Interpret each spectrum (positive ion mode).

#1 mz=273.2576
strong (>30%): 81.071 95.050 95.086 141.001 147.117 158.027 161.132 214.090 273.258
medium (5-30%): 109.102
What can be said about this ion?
Best ion formula, uncertain: C20H33+. Retention 16.9 min.
Peaks: 273.258: C20H33+ precursor | 161.132: C12H17+ | 147.117: C11H15+ | 109.102: C8H13+ | 95.086: C7H11+ | 81.071: C6H9+

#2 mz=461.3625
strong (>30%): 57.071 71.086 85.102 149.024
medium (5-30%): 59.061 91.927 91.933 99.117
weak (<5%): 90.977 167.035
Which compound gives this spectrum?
Tentatively CC(C)CCCCCCCCOC(=O)c1ccccc1C(=O)OCCCCCCCC(C)C or a related isomer (C29H48O4, [M+H]+). Class: Benzene and substituted derivatives. Retention 16.9 min.
Peaks: 167.035: C8H7O4+ | 149.024: C8H5O3+ | 99.117: C7H15+ | 85.102: C6H13+ | 71.086: C5H11+ | 57.071: C4H9+
Structure candidates for C29H48O4 [M+H]+, most likely first: CC(C)CCCCCCCCOC(=O)c1ccccc1C(=O)OCCCCCCCC(C)C: 8% | 1-O-decyl 2-O-undecyl benzene-1,2-dicarboxylate, CCCCCCCCCCCOC(=O)c1ccccc1C(=O)OCCCCCCCCCC: 8% | CC(C)CCCCCCCCCCOC(=O)c1ccccc1C(=O)OCCCCCC(C)C: 5% | 1-O-decyl 2-O-(9-methyldecyl) benzene-1,2-dicarboxylate, CCCCCCCCCCOC(=O)c1ccccc1C(=O)OCCCCCCCCC(C)C: 4% | 2-O-(8-methylnonyl) 1-O-undecyl benzene-1,2-dicarboxylate, CCCCCCCCCCCOC(=O)c1ccccc1C(=O)OCCCCCCCC(C)C: 3% | not listed: 72%

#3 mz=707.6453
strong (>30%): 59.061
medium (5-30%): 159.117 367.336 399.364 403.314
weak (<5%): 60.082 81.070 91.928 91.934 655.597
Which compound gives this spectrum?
Best ion formula, uncertain: C47H83N2O2+. This ion alone may not settle the call. Retention 17.0 min.
Peaks: 399.364: C28H47O+ | 159.117: C12H15+ | 59.061: C2H7N2+

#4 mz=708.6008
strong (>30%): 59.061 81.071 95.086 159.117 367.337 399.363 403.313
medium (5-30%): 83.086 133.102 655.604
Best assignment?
Best ion formula, uncertain: C44H83ClNO3+. Retention 17.0 min.
Peaks: 367.337: C27H43+ | 159.117: C12H15+ | 133.102: C10H13+ | 95.086: C7H11+ | 83.086: C6H11+ | 81.071: C6H9+

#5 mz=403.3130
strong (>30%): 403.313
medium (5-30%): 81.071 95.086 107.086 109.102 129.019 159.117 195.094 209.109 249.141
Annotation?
Fragments with one fitting formula: 159.117 C12H15+, 109.102 C8H13+, 107.086 C8H11+, 95.086 C7H11+, 81.071 C6H9+. Formula candidates: C28H39N2+, score 0.10. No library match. Retention 17.0 min.

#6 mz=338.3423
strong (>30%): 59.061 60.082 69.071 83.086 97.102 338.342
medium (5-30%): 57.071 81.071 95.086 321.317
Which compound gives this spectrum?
Likely formula C22H43NO ([M+H]+, ion C22H44NO+). Retention 17.0 min.
Peaks: 338.342: C22H44NO+ precursor | 321.317: C22H41O+ (NH3 lost) | 97.102: C7H13+ | 95.086: C7H11+ | 83.086: C6H11+ | 81.071: C6H9+ | 69.071: C5H9+ | 60.082: C3H10N+ | 57.071: C4H9+

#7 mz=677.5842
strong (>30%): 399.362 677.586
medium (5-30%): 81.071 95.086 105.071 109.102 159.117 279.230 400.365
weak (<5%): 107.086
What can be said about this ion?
Best ion formula, uncertain: C44H78NaO3+. Retention 17.0 min.
Peaks: 677.586: C44H78NaO3+ precursor | 279.230: C16H32NaO2+ | 159.117: C12H15+ | 109.102: C8H13+ | 107.086: C8H11+ | 105.071: C8H9+ | 95.086: C7H11+ | 81.071: C6H9+

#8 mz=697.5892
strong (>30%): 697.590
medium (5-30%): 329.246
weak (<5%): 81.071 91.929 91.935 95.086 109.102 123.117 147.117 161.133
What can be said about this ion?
A weak lead: CE 20:3, C47H78O2, [M+Na]+. Retention 17.0 min.
Peaks: 697.590: C47H78NaO2+ precursor | 329.246: C20H34NaO2+ | 161.133: C12H17+ | 147.117: C11H15+ | 123.117: C9H15+ | 109.102: C8H13+ | 95.086: C7H11+ | 81.071: C6H9+

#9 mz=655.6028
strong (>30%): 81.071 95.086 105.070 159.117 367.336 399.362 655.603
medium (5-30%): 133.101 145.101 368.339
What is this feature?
Likely formula C44H78O3 ([M+H]+, ion C44H79O3+). Class: Steroids and steroid derivatives. Retention 17.0 min.
Peaks: 655.603: C44H79O3+ precursor | 399.362: C28H47O+ | 367.336: C27H43+ | 159.117: C12H15+ | 145.101: C11H13+ | 133.101: C10H13+ | 105.070: C8H9+ | 95.086: C7H11+ | 81.071: C6H9+

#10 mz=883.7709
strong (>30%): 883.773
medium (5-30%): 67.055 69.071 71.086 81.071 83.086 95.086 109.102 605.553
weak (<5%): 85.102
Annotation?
Likely formula C55H104O6 ([M+Na]+, ion C55H104NaO6+). Class: Glycerolipids. Retention 17.0 min.
Peaks: 883.773: C55H104NaO6+ precursor | 109.102: C8H13+ | 95.086: C7H11+ | 85.102: C6H13+ | 83.086: C6H11+ | 81.071: C6H9+ | 71.086: C5H11+ | 69.071: C5H9+ | 67.055: C5H7+

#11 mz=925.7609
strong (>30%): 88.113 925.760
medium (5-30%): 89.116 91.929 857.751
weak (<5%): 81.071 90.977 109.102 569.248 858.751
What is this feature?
The ion is C57H106KO6+. This ion alone may not settle the call. Some main peaks are unassigned, so the spectrum may be mixed. Retention 17.1 min.

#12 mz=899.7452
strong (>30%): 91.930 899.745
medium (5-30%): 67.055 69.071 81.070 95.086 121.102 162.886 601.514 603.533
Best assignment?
The ion is C55H104KO6+. This ion alone may not settle the call. Retention 17.1 min.

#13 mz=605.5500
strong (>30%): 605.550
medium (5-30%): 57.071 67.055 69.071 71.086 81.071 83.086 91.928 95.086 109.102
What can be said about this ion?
Likely formula C39H74O5 ([M+H-H2O]+, ion C39H73O4+). Class: Glycerolipids. Retention 17.1 min.
Peaks: 605.550: C39H73O4+ precursor | 109.102: C8H13+ | 95.086: C7H11+ | 83.086: C6H11+ | 81.071: C6H9+ | 71.086: C5H11+ | 69.071: C5H9+ | 67.055: C5H7+ | 57.071: C4H9+

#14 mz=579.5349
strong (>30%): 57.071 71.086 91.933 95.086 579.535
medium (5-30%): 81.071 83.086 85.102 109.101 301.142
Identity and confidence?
Likely formula C37H72O5 ([M+H-H2O]+, ion C37H71O4+). Retention 17.1 min.
Peaks: 579.535: C37H71O4+ precursor | 109.101: C8H13+ | 95.086: C7H11+ | 85.102: C6H13+ | 83.086: C6H11+ | 81.071: C6H9+ | 71.086: C5H11+ | 57.071: C4H9+

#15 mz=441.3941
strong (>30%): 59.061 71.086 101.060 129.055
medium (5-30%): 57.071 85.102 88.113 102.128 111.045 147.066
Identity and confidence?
Likely formula C27H52O4 ([M+H]+, ion C27H53O4+). Retention 17.1 min.
Peaks: 147.066: C6H11O4+ | 129.055: C6H9O3+ | 111.045: C6H7O2+ | 101.060: C5H9O2+ | 85.102: C6H13+ | 71.086: C5H11+ | 57.071: C4H9+
Structure candidates for C27H52O4 [M+H]+, most likely first: CCCCCCCCCCCCCOC(=O)CCCCC(=O)OCCCCCCCC (in silico): 14% | not listed: 86%

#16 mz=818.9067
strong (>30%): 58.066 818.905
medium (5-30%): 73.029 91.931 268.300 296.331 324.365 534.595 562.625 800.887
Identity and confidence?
Fragments with one fitting formula: 73.029 C3H5O2+, 58.066 C3H8N+. No confident formula. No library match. Retention 17.1 min.

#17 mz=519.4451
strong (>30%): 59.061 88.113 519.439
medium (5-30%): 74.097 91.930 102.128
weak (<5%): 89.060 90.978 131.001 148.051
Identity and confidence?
Fragments with one fitting formula: 102.128 C6H16N+, 88.113 C5H14N+, 74.097 C4H12N+, 59.061 C2H7N2+. No confident formula. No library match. Retention 17.1 min.

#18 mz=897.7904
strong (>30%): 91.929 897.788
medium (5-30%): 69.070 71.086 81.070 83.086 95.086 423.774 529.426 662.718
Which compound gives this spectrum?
The ion is C56H106NaO6+. This ion alone may not settle the call. Retention 17.2 min.

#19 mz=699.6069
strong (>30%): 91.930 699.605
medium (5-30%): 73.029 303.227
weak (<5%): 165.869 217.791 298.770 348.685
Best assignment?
The ion is C47H80NaO2+. A better scan would help confirm this. Retention 17.2 min.

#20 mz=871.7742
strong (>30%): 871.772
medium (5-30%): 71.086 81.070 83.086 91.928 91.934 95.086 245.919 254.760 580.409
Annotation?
The ion is C54H104NaO6+. A better scan would help confirm this. Retention 17.2 min.

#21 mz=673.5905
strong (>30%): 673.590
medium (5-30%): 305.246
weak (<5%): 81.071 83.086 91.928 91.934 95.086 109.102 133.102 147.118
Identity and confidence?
Likely formula C45H78O2 ([M+Na]+, ion C45H78NaO2+). Class: Steroids and steroid derivatives. Retention 17.2 min.
Peaks: 673.590: C45H78NaO2+ precursor | 305.246: C18H34NaO2+ | 147.118: C11H15+ | 133.102: C10H13+ | 109.102: C8H13+ | 95.086: C7H11+ | 83.086: C6H11+ | 81.071: C6H9+

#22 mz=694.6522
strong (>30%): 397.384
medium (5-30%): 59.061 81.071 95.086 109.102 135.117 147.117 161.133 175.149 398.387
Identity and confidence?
Likely SE 29:1/18:2, CCCCCC=CCC=CCCCCCCCC(=O)OC1CCC2(C)C(=CCC3C2CCC2(C)C(C(C)CCC(CC)C(C)C)CCC32)C1 or a close isomer (C47H80O2, [M+NH4]+). Class: Steroids and steroid derivatives. Retention 17.2 min.
Peaks: 397.384: C29H49+ | 175.149: C13H19+ | 161.133: C12H17+ | 147.117: C11H15+ | 135.117: C10H15+ | 109.102: C8H13+ | 95.086: C7H11+ | 81.071: C6H9+
Structure candidates for C47H80O2 [M+NH4]+, most likely first: SE 29:1/18:2, CCCCCC=CCC=CCCCCCCCC(=O)OC1CCC2(C)C(=CCC3C2CCC2(C)C(C(C)CCC(CC)C(C)C)CCC32)C1: 46% | CCCCCCCCCC=CC=CCCCCCC(=O)OC1CCC2(C)C(=CCC3C2CCC2(C)C(C(C)CCC(C)C(C)C)CCC32)C1: 4% | CCCCCC1CC1CC1CC1CCCCCCCC(=O)OC1CCC2(C)C(=CCC3C2CCC2(C)C(C(C)CCCC(C)C)CCC32)C1: 3% | not listed: 47%

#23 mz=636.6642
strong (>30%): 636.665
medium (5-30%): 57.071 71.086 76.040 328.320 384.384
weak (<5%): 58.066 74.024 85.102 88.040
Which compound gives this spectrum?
Formula candidates: C42H86NO2+, score 0.87. Assuming C42H86NO2+: fragment formulas: 384.384 C24H50NO2+, 328.320 C20H42NO2+, 88.040 C3H6NO2+, 85.102 C6H13+, 76.040 C2H6NO2+, 74.024 C2H4NO2+, 71.086 C5H11+, 58.066 C3H8N+, 57.071 C4H9+. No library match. Retention 17.2 min.

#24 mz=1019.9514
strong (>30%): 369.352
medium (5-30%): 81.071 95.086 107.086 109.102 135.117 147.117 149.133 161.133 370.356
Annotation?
Fragments with one fitting formula: 149.133 C11H17+, 147.117 C11H15+, 135.117 C10H15+, 109.102 C8H13+, 107.086 C8H11+, 95.086 C7H11+, 81.071 C6H9+. No confident formula. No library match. Retention 17.2 min.

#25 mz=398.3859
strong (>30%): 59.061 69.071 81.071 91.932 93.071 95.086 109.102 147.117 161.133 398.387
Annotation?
Fragments with one fitting formula: 161.133 C12H17+, 109.102 C8H13+, 95.086 C7H11+, 93.071 C7H9+, 81.071 C6H9+, 69.071 C5H9+, 59.061 C2H7N2+. No confident formula. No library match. Retention 17.2 min.

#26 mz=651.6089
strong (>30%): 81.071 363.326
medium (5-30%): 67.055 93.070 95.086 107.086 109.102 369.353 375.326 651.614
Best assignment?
A weak lead: CE 18:1, C45H78O2, [M+H]+. Retention 17.3 min.
Peaks: 651.614: C45H79O2+ precursor | 375.326: C25H43O2+ | 369.353: C27H45+ | 363.326: C24H43O2+ | 109.102: C8H13+ | 107.086: C8H11+ | 95.086: C7H11+ | 93.070: C7H9+ | 81.071: C6H9+ | 67.055: C5H7+

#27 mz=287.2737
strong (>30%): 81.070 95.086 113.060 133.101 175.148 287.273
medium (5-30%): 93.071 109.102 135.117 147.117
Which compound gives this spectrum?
The ion is C21H35+. Retention 17.3 min.
Peaks: 287.273: C21H35+ precursor | 175.148: C13H19+ | 147.117: C11H15+ | 135.117: C10H15+ | 133.101: C10H13+ | 109.102: C8H13+ | 95.086: C7H11+ | 93.071: C7H9+ | 81.070: C6H9+

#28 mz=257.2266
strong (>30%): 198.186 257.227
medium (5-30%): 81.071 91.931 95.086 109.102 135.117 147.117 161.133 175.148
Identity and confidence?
The ion is C19H29+. Retention 17.3 min.

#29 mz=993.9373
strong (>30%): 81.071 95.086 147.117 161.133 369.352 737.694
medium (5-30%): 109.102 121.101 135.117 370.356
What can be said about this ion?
Fragments with one fitting formula: 161.133 C12H17+, 147.117 C11H15+, 135.117 C10H15+, 121.101 C9H13+, 109.102 C8H13+, 95.086 C7H11+, 81.071 C6H9+. No confident formula. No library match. Retention 17.3 min.

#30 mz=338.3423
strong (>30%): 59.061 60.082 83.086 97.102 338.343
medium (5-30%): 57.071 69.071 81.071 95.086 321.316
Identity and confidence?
Likely formula C22H43NO ([M+H]+, ion C22H44NO+). Retention 17.3 min.
Peaks: 338.343: C22H44NO+ precursor | 321.316: C22H41O+ (NH3 lost) | 97.102: C7H13+ | 95.086: C7H11+ | 83.086: C6H11+ | 81.071: C6H9+ | 69.071: C5H9+ | 60.082: C3H10N+ | 57.071: C4H9+

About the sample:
Species: Homo sapiens
MS platform: Q-Exactive
Preparation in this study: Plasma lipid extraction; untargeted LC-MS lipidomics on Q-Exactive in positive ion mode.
Clinical group: normal control
Method: positive mode LC-MS, Q-Exactive
Material: plasma
Data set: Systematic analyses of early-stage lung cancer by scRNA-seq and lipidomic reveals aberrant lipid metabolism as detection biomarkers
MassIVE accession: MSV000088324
